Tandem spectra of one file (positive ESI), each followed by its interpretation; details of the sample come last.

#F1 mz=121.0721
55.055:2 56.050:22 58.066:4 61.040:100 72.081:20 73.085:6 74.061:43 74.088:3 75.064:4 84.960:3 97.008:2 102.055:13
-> Tentative composition C2H9N4O2+. This spectrum alone may not be enough to confirm it. tR 0.3 min.

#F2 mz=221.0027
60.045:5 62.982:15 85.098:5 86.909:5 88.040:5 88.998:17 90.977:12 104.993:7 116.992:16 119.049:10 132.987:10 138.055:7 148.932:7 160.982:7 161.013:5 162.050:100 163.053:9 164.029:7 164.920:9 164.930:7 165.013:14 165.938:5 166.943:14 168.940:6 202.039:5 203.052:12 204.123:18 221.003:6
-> Unassigned. tR 0.3 min.

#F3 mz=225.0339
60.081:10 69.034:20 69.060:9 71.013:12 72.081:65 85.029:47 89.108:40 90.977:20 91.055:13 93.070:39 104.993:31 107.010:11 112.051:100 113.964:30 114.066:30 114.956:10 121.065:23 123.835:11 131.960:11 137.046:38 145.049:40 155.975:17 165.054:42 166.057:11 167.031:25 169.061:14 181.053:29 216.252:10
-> Small ions: 121.065 C8H9O+, 93.070 C7H9+, 91.055 C7H7+, 85.029 C4H5O2+. tR 0.3 min.

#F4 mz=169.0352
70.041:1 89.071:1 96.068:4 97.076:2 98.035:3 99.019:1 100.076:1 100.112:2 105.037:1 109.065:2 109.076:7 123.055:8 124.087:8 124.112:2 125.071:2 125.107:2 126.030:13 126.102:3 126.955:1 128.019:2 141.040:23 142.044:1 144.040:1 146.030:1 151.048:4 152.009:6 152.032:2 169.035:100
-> Likely Uric acid, O=c1[nH]c(=O)c2[nH]c(O)nc2[nH]1 (C5H4N4O3, [M+H]+). Class: Imidazopyrimidines. tR 0.3 min.
Possible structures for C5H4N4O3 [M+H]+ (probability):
0.78 Uric acid, O=c1[nH]c(=O)c2[nH]c(O)nc2[nH]1
0.05 2,4-dihydro-1H-pyrazolo[4,3-d]pyrimidine-3,5,7-trione, O=c1[nH]c(=O)c2[nH][nH]c(=O)c2[nH]1
0.17 none of these
Annotated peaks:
98.035 = C3H4N3O+ loss of C2HNO2
126.030 = C4H4N3O2+ loss of HNCO
141.040 = C4H5N4O2+ loss of CO
169.035 = C5H5N4O3+ (precursor)

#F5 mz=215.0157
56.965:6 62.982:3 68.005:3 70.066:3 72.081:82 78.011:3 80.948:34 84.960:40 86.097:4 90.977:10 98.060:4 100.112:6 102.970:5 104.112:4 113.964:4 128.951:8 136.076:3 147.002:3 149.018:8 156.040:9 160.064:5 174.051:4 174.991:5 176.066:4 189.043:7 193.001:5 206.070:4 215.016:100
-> Tentative composition C6H8NaO7+. This scan alone may not settle the call. Some main peaks are unassigned, so the spectrum may be mixed. tR 0.3 min.

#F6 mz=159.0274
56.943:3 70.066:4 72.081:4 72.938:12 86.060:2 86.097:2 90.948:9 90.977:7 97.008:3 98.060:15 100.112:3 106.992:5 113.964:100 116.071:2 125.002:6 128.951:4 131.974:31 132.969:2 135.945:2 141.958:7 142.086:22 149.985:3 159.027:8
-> Likely inorganic or metal-containing ion. This scan alone may not settle the call. tR 0.3 min.

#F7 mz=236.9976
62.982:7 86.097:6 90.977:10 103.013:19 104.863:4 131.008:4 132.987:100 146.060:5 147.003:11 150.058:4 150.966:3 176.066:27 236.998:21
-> Likely inorganic or metal-containing ion. This scan alone may not settle the call. tR 0.4 min.

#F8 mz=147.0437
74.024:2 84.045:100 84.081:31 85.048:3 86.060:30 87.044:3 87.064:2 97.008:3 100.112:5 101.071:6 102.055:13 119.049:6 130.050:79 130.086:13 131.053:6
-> Small ions: 86.060 C4H8NO+, 84.081 C5H10N+, 84.045 C4H6NO+. tR 0.4 min.

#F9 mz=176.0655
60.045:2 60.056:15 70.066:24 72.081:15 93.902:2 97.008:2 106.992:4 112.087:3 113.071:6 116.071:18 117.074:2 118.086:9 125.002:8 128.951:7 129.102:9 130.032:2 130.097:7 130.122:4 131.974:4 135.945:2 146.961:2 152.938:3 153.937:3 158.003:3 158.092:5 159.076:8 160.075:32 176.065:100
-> Small ions: 113.071 C5H9N2O+. tR 0.4 min.

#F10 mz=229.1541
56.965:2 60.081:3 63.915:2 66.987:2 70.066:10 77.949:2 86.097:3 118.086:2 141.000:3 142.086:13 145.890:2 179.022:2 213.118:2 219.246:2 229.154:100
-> Tentative composition C11H21N2O3+. tR 0.4 min.
Annotated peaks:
60.081 = C3H10N+
70.066 = C4H8N+
86.097 = C5H12N+
118.086 = C5H12NO2+
142.086 = C7H12NO2+ loss of C4H9NO
229.154 = C11H21N2O3+ (precursor)

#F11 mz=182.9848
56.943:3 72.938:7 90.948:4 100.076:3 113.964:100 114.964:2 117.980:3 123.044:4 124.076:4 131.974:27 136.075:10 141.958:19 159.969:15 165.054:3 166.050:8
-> Likely inorganic or metal-containing ion. tR 0.4 min.

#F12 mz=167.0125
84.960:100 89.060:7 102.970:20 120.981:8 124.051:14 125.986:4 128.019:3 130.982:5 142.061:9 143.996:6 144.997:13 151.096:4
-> Likely inorganic or metal-containing ion. tR 0.4 min.

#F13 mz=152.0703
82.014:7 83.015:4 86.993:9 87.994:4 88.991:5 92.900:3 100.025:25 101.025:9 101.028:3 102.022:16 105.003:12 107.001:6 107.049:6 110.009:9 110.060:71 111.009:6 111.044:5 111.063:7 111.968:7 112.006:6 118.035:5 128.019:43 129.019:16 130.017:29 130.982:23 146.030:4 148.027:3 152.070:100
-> Likely Acetaminophen, CC(=O)Nc1ccc(O)cc1 (C8H9NO2, [M+H]+). tR 0.5 min.

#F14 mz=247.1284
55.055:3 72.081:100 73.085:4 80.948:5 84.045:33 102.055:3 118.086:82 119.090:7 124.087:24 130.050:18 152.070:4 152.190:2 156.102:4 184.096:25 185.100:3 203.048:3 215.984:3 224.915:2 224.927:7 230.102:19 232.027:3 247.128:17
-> Tentatively gamma-glutamylvaline, CC(C)C(NC(=O)CCC(N)C(=O)O)C(=O)O (C10H18N2O5, [M+H]+). Class: Carboxylic acids and derivatives. tR 0.5 min.
Possible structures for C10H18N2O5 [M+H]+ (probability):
0.69 gamma-glutamylvaline, CC(C)C(NC(=O)CCC(N)C(=O)O)C(=O)O
0.04 2-amino-5-[[(1S)-1-carboxybutyl]amino]-5-oxopentanoic acid, CCCC(NC(=O)CCC(N)C(=O)O)C(=O)O
0.27 none of these
Annotated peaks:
72.081 = C4H10N+
84.045 = C4H6NO+
118.086 = C5H12NO2+
130.050 = C5H8NO3+
152.070 = C8H10NO2+ loss of C2H9NO3
156.102 = C8H14NO2+ loss of C2H5NO3
184.096 = C9H14NO3+ loss of CH5NO2
230.102 = C10H16NO5+ loss of NH3
247.128 = C10H19N2O5+ (precursor)

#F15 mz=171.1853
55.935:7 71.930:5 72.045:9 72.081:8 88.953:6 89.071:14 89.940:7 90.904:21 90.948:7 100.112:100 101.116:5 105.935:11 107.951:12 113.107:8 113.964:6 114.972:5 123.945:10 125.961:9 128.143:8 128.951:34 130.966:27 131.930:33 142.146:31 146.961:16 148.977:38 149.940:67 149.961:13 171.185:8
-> C10H23N2+; most likely C10H22N2 as [M+H]+. No structure assigned. Some main peaks are unassigned, so the spectrum may be mixed. tR 0.5 min.

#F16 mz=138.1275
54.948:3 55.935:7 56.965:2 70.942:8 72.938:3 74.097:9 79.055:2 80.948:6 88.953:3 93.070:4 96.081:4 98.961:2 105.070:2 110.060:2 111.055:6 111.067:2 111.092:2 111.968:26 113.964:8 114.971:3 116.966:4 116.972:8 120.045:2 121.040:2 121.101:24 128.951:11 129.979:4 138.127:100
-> Composition C9H16N+; not identified further. tR 0.5 min.

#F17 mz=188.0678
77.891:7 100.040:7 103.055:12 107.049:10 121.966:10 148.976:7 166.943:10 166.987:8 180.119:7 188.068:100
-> Tentative composition C9H11NNaO2+. This scan alone may not settle the call. tR 0.5 min.

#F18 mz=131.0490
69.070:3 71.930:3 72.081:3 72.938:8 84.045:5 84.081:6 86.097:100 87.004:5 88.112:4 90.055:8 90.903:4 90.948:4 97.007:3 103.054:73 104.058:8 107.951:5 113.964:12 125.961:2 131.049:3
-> Mass differences fit CO to 103.054. Small ions: 103.054 C8H7+, 84.081 C5H10N+. tR 0.5 min.

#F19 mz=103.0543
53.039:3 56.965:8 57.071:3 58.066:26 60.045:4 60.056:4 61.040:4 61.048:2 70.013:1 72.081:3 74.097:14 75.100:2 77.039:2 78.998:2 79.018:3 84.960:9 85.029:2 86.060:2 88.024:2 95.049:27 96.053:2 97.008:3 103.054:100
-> Tentative composition C8H7+. Possibly formed in the source. tR 0.5 min.

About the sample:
Sample origin: Homo sapiens
Acquired on: Q Exactive
Material: blood plasma
Title: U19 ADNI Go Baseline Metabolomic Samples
